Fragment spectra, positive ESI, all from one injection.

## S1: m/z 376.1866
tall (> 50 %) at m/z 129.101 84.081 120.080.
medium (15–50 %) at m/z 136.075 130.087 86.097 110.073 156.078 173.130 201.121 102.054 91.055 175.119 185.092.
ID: Low-mass fragments fit 130.087 C6H12NO2+, 120.080 C8H10N+, 102.054 C4H8NO2+, 86.097 C5H12N+, 84.081 C5H10N+. Commonly read as 120.080 (phenylalanine immonium), 86.097 (leucine or isoleucine immonium), 84.081 (lysine or pipecolate immonium), though other structures fit. RT 2.6 min.

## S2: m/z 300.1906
tall (> 50 %) at m/z 229.156 [C14H19N3+•] 129.102 [C6H13N2O+ loss of C8H13NO3] 110.071 [C5H8N3+ loss of C9H18O4].
medium (15–50 %) at m/z 156.076 [C6H10N3O2+ loss of C8H16O2] 140.082 175.118 230.151 141.101 [C7H13N2O+ loss of C7H13NO3] 86.095 [C5H12N+] 136.069 84.083 147.111 [C6H15N2O2+ loss of C8H11NO2] 255.141 120.080 [C8H10N+ loss of C6H16N2O4].
ID: Ion formula probably C14H26N3O4+. Estimated probability 0.52. RT 2.5 min.

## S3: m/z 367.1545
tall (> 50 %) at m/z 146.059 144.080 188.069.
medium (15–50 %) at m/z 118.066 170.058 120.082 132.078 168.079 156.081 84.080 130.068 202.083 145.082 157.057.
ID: Low-mass fragments fit 156.081 C11H10N+, 144.080 C10H10N+, 118.066 C8H8N+, 84.080 C5H10N+. Commonly read as 84.080 (lysine or pipecolate immonium), though other structures fit. RT 2.1 min.

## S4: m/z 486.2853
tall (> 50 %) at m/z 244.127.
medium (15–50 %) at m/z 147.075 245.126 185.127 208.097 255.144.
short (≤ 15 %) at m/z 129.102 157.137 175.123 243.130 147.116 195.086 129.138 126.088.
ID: Low-mass fragments fit 147.116 C11H15+, 147.075 C5H11N2O3+, 129.138 C7H17N2+, 129.102 C6H13N2O+. RT 1.3 min.

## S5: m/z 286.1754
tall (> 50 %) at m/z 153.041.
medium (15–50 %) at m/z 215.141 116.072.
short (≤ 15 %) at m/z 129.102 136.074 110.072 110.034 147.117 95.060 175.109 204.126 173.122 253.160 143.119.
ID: Low-mass fragments fit 110.034 C4H4N3O+, 95.060 C5H7N2+. RT 1.1 min.

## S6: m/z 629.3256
tall (> 50 %) at m/z 388.183.
medium (15–50 %) at m/z 389.184 242.113 234.108.
short (≤ 15 %) at m/z 147.076 [C5H11N2O3+] 242.146 [C6H20N5O5+] 155.078 370.173 243.119 243.157 390.194 [C10H28N7O9+] 131.119 388.129 86.098.
ID: Ion C26H45N8O10+, likely [M+H]+ of C26H44N8O10; structure open. Estimated probability 0.74. RT 2.1 min.

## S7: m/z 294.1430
tall (> 50 %) at m/z 120.080 [C8H10N+ loss of C6H10N2O4].
medium (15–50 %) at m/z 84.045 [C4H6NO+] 84.080 [C5H10N+] 103.054 [C8H7+ loss of C6H13N3O4] 110.073.
short (≤ 15 %) at m/z 86.096 [C5H12N+] 112.085 83.062 95.058 85.082 110.093 91.055 [C7H7+] 129.106 96.043 [C5H6NO+ loss of C9H14N2O3].
ID: Ion formula probably C14H20N3O4+. Estimated probability 0.56. RT 2.0 min.
Possible structures for C14H19N3O4 [M+H]+ (probability): Phe-Gln, NC(=O)CCC(NC(=O)C(N)Cc1ccccc1)C(=O)O (0.07); Gln-Phe, NC(=O)CCC(N)C(=O)NC(Cc1ccccc1)C(=O)O (0.05); not listed (0.88)

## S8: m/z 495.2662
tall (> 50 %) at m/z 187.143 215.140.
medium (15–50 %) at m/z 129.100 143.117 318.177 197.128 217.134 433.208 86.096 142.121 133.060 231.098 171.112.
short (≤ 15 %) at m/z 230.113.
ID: Low-mass fragments fit 86.096 C5H12N+. Commonly read as 86.096 (leucine or isoleucine immonium), though other structures fit. RT 2.8 min.

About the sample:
Sample origin: Mus musculus
Acquired on: maXis
Material: duodenum
Health: healthy
Method: C18 reverse phase, ESI positive, maXis Impact HD
Extract: methanol-water (7:3)
Treatment: vehicle gavage
Background: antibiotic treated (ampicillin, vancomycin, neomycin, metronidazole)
Project: Antibiotic Mice All Tissue
MassIVE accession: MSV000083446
